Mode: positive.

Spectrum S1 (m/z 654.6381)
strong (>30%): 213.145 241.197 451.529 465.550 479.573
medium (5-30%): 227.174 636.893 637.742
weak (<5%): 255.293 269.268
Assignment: Tentative composition C41H84NO4+. This scan alone may not settle the call. Eluted at 4186 s.

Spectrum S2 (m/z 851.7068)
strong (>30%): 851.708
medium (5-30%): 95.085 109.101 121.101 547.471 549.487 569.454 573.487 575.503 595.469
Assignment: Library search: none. Formula: undetermined. By mass alone: 121.101 C9H13+, 109.101 C8H13+, 95.085 C7H11+. Eluted at 4191 s.

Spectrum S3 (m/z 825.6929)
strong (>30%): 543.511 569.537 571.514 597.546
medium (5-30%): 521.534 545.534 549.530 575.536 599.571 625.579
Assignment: Composition C51H94NaO6+; not identified further. This scan alone may not settle the call. Eluted at 4180 s.

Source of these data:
Species: Homo sapiens
Acquired on: LTQ Orbitrap Velos
Method: lipidomics, positive mode
Treatment: icMERS-CoV infection
Material: Calu-3 2B4 cells
Time: 3 hours
Study: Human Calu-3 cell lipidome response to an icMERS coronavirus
